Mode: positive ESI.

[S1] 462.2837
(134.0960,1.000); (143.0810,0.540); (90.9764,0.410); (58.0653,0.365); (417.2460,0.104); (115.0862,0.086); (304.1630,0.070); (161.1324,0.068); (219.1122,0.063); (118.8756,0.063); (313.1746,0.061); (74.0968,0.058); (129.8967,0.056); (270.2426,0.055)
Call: Small ions: 161.1324 C12H17+, 143.0810 C6H11N2O2+, 134.0960 C9H12N+, 115.0862 C5H11N2O+, 58.0653 C3H8N+. No confident formula. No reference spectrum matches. Elutes at 13 s.

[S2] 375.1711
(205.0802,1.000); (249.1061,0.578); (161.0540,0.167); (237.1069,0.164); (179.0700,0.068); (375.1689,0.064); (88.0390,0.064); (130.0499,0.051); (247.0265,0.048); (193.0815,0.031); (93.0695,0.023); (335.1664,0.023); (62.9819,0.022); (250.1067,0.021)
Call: Small ions: 130.0499 C5H8NO3+, 88.0390 C3H6NO2+. No confident formula. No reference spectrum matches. Elutes at 48 s.

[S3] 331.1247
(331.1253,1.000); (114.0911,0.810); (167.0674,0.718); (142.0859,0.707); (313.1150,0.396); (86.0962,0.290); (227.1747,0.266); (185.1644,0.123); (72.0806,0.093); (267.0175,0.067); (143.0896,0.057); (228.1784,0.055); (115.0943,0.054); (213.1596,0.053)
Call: Neutral losses: H2O to 313.1150. Small ions: 142.0859 C7H12NO2+, 114.0911 C6H12NO+, 86.0962 C5H12N+, 72.0806 C4H10N+. Candidate ion formulas, none certain: C15H20N2NaO5+ 0.15. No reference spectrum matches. Elutes at 153 s.

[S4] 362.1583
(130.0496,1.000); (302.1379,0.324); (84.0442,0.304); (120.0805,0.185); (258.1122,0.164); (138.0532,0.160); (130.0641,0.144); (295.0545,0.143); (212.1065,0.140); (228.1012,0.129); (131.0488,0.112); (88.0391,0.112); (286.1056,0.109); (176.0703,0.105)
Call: Neutral losses: C2H4O2 to 302.1379. Tentative composition C19H24NO6+. Estimated probability 0.87. Elutes at 178 s.

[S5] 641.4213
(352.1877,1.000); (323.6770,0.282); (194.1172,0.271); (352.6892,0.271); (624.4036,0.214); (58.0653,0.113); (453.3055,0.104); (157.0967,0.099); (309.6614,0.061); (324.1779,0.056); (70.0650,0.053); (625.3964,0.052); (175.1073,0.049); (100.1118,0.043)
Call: Tentative composition C31H57N6O8+. Another ion of the same compound would help confirm this. Estimated probability 0.65. Elutes at 310 s.

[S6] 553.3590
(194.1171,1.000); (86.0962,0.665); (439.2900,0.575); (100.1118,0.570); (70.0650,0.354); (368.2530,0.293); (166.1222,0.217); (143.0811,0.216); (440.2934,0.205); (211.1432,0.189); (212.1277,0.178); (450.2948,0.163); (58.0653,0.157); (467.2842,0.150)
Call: Small ions: 166.1222 C10H16NO+, 143.0811 C6H11N2O2+, 100.1118 C6H14N+, 86.0962 C5H12N+, 70.0650 C4H8N+. Candidate ion formulas, none certain: C28H49N4O7+ 0.21. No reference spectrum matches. Elutes at 322 s.

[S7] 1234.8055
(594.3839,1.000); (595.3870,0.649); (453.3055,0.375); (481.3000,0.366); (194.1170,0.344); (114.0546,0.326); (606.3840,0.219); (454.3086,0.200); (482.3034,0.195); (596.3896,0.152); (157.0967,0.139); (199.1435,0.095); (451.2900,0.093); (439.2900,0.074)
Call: Small ions: 157.0967 C7H13N2O2+, 114.0546 C5H8NO2+. No confident formula. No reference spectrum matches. Elutes at 329 s.

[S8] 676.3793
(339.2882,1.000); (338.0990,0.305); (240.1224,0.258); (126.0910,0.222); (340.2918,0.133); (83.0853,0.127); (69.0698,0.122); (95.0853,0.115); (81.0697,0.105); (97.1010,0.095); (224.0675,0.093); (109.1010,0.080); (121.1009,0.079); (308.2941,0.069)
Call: Small ions: 126.0910 C7H12NO+, 95.0853 C7H11+, 83.0853 C6H11+, 81.0697 C6H9+, 69.0698 C5H9+. No confident formula. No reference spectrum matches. Elutes at 416 s.

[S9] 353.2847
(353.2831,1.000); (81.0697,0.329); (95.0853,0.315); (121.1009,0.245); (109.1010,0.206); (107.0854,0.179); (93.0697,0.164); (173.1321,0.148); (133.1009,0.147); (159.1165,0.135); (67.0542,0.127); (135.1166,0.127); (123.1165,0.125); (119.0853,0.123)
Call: Small ions: 121.1009 C9H13+, 109.1010 C8H13+, 107.0854 C8H11+, 95.0853 C7H11+, 81.0697 C6H9+. No confident formula. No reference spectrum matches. Elutes at 467 s.

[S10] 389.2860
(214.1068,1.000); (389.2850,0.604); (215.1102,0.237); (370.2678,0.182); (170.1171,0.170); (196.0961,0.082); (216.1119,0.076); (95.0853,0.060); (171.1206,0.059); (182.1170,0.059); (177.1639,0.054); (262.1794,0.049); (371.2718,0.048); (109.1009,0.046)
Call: Small ions: 170.1171 C9H16NO2+, 95.0853 C7H11+. No confident formula. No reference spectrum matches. Elutes at 469 s.

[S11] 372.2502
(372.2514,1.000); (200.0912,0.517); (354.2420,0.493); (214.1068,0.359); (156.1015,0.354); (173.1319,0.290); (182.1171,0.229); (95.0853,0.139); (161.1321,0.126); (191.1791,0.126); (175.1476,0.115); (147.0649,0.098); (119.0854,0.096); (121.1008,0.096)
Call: Small ions: 173.1319 C13H17+, 161.1321 C12H17+, 156.1015 C8H14NO2+, 147.0649 C6H11O4+, 95.0853 C7H11+. No confident formula. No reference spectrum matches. Elutes at 475 s.

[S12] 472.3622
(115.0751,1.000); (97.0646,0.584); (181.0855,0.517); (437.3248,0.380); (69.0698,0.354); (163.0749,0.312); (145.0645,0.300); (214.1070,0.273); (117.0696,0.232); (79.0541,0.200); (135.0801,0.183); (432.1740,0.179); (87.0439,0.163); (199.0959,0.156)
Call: Neutral losses: H2O + NH3 to 437.3248. Candidate ion formulas, none certain: C26H50NO6+ 0.83. If C26H50NO6+: fragments: 115.0751 C6H11O2+, 97.0646 C6H9O+. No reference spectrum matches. Elutes at 506 s.

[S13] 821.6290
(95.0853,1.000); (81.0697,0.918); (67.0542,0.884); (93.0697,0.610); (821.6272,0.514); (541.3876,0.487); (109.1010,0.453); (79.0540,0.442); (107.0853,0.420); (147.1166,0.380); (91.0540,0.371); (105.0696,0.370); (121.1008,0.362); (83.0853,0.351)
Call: Small ions: 109.1010 C8H13+, 95.0853 C7H11+, 93.0697 C7H9+, 81.0697 C6H9+, 67.0542 C5H7+. No confident formula. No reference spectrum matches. Elutes at 647 s.

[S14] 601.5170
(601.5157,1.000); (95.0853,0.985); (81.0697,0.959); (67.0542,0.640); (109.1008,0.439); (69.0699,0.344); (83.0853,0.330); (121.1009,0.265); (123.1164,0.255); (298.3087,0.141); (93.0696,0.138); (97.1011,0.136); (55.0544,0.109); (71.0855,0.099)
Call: Ion C39H69O4+, likely [M+H-H2O]+ of C39H70O5; structure open. Likely class: Glycerolipids. Estimated probability 0.89. Elutes at 701 s.

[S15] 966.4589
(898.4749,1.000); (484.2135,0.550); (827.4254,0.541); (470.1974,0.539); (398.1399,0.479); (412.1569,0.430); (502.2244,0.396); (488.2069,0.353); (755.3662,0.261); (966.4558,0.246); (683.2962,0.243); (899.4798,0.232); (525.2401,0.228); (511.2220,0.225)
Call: No confident formula. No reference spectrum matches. Elutes at 718 s.

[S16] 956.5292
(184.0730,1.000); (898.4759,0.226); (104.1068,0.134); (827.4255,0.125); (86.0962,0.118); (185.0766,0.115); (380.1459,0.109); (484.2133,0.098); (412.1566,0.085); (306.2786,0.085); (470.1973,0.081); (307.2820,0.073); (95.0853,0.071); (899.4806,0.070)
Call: Small ions: 104.1068 C5H14NO+, 95.0853 C7H11+, 86.0962 C5H12N+. No confident formula. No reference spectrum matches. Elutes at 726 s.

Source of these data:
Sample origin: Alternaria
Mass spectrometer: Q Exactive
Sample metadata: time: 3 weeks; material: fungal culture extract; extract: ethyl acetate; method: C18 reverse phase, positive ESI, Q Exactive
Dataset: Chemical and Genetic Fungal Diversity
